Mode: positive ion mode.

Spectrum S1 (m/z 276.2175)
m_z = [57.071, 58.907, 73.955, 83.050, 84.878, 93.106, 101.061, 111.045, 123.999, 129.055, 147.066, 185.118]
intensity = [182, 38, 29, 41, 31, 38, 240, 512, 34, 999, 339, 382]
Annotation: [M+NH4]+ of C14H26O4, probably dibutyladipate, CCCCOC(=O)CCCCC(=O)OCCCC. Confidence 0.87. It comes off at 18.0 min.
Possible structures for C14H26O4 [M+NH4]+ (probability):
  0.87 dibutyladipate, CCCCOC(=O)CCCCC(=O)OCCCC
  0.03 Diisobutyl adipate, CC(C)COC(=O)CCCCC(=O)OCC(C)C
  0.10 not listed
Peak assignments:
  m/z 57.071 C4H9+ from *CCCC
  m/z 83.050 C5H7O+
  m/z 101.061 C5H9O2+ from *C(=O)OCCCC
  m/z 111.045 C6H7O2+
  m/z 129.055 C6H9O3+
  m/z 147.066 C6H11O4+

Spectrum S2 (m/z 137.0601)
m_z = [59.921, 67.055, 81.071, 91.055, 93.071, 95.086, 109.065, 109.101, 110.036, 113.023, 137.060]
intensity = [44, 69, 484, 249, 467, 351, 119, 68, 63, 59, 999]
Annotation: Ion C8H9O2+, likely [M+H]+ of C8H8O2; structure open. Confidence 0.77. It comes off at 18.0 min.
Peak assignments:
  m/z 67.055 C5H7+
  m/z 81.071 C6H9+
  m/z 91.055 C7H7+
  m/z 93.071 C7H9+
  m/z 109.065 C7H9O+
  m/z 110.036 C6H6O2+•
  m/z 137.060 C8H9O2+ (precursor)

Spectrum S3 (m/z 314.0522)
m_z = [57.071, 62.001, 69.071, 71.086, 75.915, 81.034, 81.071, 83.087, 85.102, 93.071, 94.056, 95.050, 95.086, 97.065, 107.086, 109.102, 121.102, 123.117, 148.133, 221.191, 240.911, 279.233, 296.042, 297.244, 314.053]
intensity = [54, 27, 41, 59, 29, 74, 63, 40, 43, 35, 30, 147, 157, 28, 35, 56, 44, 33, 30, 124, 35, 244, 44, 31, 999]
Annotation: Neutral losses: H2O to 296.042. Low-mass fragments fit 109.102 C8H13+, 107.086 C8H11+, 97.065 C6H9O+, 95.086 C7H11+, 95.050 C6H7O+, 93.071 C7H9+, 85.102 C6H13+, 83.087 C6H11+, 81.071 C6H9+, 81.034 C5H5O+, 71.086 C5H11+, 69.071 C5H9+, 57.071 C4H9+. It comes off at 18.0 min.

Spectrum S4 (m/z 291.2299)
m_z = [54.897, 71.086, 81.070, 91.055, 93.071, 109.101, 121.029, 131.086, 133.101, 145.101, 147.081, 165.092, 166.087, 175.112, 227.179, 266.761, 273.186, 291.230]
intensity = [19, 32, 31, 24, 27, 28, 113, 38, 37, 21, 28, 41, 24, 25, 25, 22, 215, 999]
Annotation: The ion is C17H32NaO2+. Another ion of the same compound would help confirm this. It comes off at 18.1 min.

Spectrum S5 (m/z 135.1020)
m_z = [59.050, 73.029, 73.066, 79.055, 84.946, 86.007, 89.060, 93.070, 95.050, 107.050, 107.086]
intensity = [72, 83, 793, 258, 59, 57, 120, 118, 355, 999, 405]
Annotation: The ion is C6H15O3+. It comes off at 18.0 min.

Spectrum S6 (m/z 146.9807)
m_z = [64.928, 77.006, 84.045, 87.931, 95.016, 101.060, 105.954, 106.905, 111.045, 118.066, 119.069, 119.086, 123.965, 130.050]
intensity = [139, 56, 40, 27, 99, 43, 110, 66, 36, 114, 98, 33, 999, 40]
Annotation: Reads as inorganic or metal-containing ion. Confidence 0.80. It comes off at 18.2 min.

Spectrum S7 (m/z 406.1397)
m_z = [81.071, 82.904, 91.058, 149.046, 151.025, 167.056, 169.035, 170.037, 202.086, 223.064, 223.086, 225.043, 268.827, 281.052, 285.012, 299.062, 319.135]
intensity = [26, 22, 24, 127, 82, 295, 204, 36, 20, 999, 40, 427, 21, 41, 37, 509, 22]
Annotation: Reads as siloxane background ion. Confidence 0.95. It comes off at 17.9 min.

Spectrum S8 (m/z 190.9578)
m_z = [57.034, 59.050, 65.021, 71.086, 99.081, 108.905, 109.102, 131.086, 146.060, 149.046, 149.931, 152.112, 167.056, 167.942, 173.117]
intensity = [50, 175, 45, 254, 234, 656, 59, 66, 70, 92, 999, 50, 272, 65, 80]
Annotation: No annotation. It comes off at 18.0 min.

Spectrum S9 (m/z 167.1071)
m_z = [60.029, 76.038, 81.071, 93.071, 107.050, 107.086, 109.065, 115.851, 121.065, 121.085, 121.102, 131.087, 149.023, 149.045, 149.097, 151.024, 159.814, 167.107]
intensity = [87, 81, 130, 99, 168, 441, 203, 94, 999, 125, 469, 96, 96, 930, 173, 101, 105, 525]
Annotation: Ion C10H15O2+, likely [M+H]+ of C10H14O2; structure open. Confidence 0.82. It comes off at 18.0 min.
Peak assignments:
  m/z 81.071 C6H9+
  m/z 93.071 C7H9+
  m/z 107.050 C7H7O+
  m/z 107.086 C8H11+
  m/z 109.065 C7H9O+
  m/z 121.065 C8H9O+
  m/z 121.102 C9H13+
  m/z 131.087 C10H11+
  m/z 149.097 C10H13O+
  m/z 167.107 C10H15O2+ (precursor)

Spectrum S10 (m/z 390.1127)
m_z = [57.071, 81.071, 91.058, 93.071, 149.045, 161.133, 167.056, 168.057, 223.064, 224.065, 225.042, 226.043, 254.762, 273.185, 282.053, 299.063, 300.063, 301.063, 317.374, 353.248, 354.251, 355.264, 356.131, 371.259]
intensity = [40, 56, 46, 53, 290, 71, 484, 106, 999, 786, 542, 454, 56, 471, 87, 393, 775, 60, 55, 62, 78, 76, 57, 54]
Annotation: Reads as siloxane background ion. Confidence 0.95. It comes off at 18.1 min.

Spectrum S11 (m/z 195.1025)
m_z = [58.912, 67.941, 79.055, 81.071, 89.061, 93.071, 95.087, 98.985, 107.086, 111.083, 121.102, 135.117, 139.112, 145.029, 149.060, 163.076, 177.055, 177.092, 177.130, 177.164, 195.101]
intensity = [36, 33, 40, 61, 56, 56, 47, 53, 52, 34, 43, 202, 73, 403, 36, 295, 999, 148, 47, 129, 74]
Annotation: Probably not a sample metabolite as such: calcium adduct ion, CaC5H19N2O3+. Confidence 0.53. It comes off at 18.0 min.

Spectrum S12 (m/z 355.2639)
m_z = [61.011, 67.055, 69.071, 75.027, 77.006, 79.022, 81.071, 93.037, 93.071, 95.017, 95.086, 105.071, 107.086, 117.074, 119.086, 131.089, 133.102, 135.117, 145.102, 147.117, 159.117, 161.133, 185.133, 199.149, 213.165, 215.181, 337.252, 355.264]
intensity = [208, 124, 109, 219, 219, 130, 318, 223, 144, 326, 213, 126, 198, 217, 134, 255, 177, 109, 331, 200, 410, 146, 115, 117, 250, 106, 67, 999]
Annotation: Ion C24H35O2+, likely [M+H-2H2O]+ of C24H38O4; structure open. Confidence 0.74. It comes off at 18.1 min.
Possible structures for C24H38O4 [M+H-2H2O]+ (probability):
  0.05 3a,7k-chenodeoxy-cholic-acid, CC(CCC(=O)O)C1CCC2C3C(=O)CC4CC(O)CCC4(C)C3CCC12C
  0.04 3alpha,12beta-Dihydroxy-5beta-chol-6-en-24-oic Acid, CC(CCC(=O)O)C1CCC2C3C=CC4CC(O)CCC4(C)C3CC(O)C12C
  0.04 7alpha,12alpha-Dihydroxy-5beta-chol-2-en-24-oic Acid, CC(CCC(=O)O)C1CCC2C3C(O)CC4CC=CCC4(C)C3CC(O)C12C
  0.03 CC(CCC(=O)O)C1CCC2C3CC(=O)C4CC(O)CCC4(C)C3CCC12C
  0.84 not listed
Peak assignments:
  m/z 67.055 C5H7+
  m/z 69.071 C5H9+
  m/z 81.071 C6H9+
  m/z 93.071 C7H9+
  m/z 95.086 C7H11+
  m/z 105.071 C8H9+
  m/z 107.086 C8H11+
  m/z 119.086 C9H11+
  m/z 133.102 C10H13+
  m/z 135.117 C10H15+
  m/z 145.102 C11H13+
  m/z 147.117 C11H15+
  m/z 159.117 C12H15+
  m/z 161.133 C12H17+
  m/z 185.133 C14H17+
  m/z 199.149 C15H19+
  m/z 213.165 C16H21+
  m/z 215.181 C16H23+
  m/z 337.252 C24H33O+
  m/z 355.264 C24H35O2+ (precursor)

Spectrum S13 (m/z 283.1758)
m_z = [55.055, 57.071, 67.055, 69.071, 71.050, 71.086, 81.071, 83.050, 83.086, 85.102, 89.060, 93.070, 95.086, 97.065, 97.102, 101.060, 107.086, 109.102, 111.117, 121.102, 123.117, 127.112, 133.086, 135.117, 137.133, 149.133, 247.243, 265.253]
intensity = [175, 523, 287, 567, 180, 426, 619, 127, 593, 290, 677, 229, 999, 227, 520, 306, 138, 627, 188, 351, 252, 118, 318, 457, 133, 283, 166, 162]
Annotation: Ion C12H27O7+, likely [M+H]+ of C12H26O7; structure open. Confidence 0.76. It comes off at 18.0 min.
Possible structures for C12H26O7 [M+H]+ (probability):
  0.29 Hexaethylene glycol, OCCOCCOCCOCCOCCOCCO
  0.71 not listed
Peak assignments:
  m/z 55.055 C4H7+
  m/z 57.071 C4H9+
  m/z 67.055 C5H7+
  m/z 69.071 C5H9+
  m/z 71.050 C4H7O+
  m/z 71.086 C5H11+
  m/z 81.071 C6H9+
  m/z 83.050 C5H7O+
  m/z 83.086 C6H11+
  m/z 85.102 C6H13+
  m/z 89.060 C4H9O2+
  m/z 93.070 C7H9+
  m/z 95.086 C7H11+
  m/z 97.065 C6H9O+
  m/z 97.102 C7H13+
  m/z 101.060 C5H9O2+
  m/z 107.086 C8H11+
  m/z 109.102 C8H13+
  m/z 111.117 C8H15+
  m/z 121.102 C9H13+
  m/z 123.117 C9H15+
  m/z 127.112 C8H15O+
  m/z 133.086 C6H13O3+
  m/z 135.117 C10H15+
  m/z 137.133 C10H17+
  m/z 149.133 C11H17+

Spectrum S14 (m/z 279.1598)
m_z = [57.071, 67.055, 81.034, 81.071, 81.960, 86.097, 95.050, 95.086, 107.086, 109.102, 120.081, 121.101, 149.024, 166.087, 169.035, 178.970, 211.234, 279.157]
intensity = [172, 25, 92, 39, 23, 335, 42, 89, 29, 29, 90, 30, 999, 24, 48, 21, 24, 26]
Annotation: Low-mass fragments fit 120.081 C8H10N+, 95.086 C7H11+, 86.097 C5H12N+, 81.034 C5H5O+, 57.071 C4H9+. It comes off at 18.1 min.

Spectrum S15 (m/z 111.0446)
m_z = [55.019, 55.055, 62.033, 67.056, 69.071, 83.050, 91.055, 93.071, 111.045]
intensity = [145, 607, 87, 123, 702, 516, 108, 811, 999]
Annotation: Ion C6H7O2+, likely [M+H]+ of C6H6O2; structure open. It comes off at 18.1 min.

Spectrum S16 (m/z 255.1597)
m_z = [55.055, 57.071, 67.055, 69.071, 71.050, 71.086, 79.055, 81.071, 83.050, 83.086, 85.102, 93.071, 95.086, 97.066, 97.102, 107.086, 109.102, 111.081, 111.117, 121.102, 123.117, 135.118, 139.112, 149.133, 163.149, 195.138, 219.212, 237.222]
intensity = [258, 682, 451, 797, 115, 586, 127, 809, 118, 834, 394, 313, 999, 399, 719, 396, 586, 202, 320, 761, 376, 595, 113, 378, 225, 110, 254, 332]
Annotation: Ion C14H23O4+, likely [M+H]+ of C14H22O4; structure open. Confidence 0.77. It comes off at 18.2 min.
Peak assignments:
  m/z 55.055 C4H7+
  m/z 57.071 C4H9+
  m/z 67.055 C5H7+
  m/z 69.071 C5H9+
  m/z 71.050 C4H7O+
  m/z 71.086 C5H11+
  m/z 79.055 C6H7+
  m/z 81.071 C6H9+
  m/z 83.050 C5H7O+
  m/z 83.086 C6H11+
  m/z 85.102 C6H13+
  m/z 93.071 C7H9+
  m/z 95.086 C7H11+
  m/z 97.066 C6H9O+
  m/z 97.102 C7H13+
  m/z 107.086 C8H11+
  m/z 109.102 C8H13+
  m/z 111.081 C7H11O+
  m/z 111.117 C8H15+
  m/z 121.102 C9H13+
  m/z 123.117 C9H15+
  m/z 135.118 C10H15+
  m/z 139.112 C9H15O+
  m/z 149.133 C11H17+
  m/z 163.149 C12H19+
  m/z 195.138 C12H19O2+

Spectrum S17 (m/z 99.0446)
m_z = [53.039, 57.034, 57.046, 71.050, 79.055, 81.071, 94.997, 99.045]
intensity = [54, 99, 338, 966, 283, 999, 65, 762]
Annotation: Ion formula probably C5H7O2+. A better scan would help confirm this. It comes off at 18.1 min.

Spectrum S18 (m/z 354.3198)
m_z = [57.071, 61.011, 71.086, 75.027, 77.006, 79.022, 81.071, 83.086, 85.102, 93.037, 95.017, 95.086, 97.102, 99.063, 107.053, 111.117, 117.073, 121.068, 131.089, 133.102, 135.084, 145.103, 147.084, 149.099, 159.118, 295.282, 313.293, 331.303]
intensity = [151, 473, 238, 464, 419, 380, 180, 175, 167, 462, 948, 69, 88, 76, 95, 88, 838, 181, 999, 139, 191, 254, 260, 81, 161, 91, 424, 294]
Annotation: Low-mass fragments fit 133.102 C10H13+, 111.117 C8H15+, 97.102 C7H13+, 95.086 C7H11+, 85.102 C6H13+, 83.086 C6H11+, 81.071 C6H9+, 71.086 C5H11+, 57.071 C4H9+. It comes off at 18.1 min.

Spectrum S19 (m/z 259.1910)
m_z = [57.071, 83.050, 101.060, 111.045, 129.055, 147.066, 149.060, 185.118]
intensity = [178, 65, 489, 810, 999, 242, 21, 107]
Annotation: Likely Mono(2-ethylhexyl) adipate, CCCCC(CC)COC(=O)CCCCC(=O)O or a close isomer (C14H26O4, [M+H]+). Confidence 0.82. It comes off at 18.0 min.
Possible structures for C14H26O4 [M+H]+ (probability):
  0.40 Mono(2-ethylhexyl) adipate, CCCCC(CC)COC(=O)CCCCC(=O)O
  0.04 Diisobutyl adipate, CC(C)COC(=O)CCCCC(=O)OCC(C)C
  0.56 not listed
Peak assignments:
  m/z 57.071 C4H9+
  m/z 83.050 C5H7O+
  m/z 101.060 C5H9O2+
  m/z 111.045 C6H7O2+
  m/z 129.055 C6H9O3+
  m/z 147.066 C6H11O4+
  m/z 185.118 C10H17O3+

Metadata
Organism: Mus musculus
Acquired on: Q-Exactive
Study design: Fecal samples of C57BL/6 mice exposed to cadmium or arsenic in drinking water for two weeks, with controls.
Material: feces
Medium: drinking water
Method: nanoLC Q-Exactive positive DDA
Time: 2 weeks exposure
Strain: C57BL/6
Title: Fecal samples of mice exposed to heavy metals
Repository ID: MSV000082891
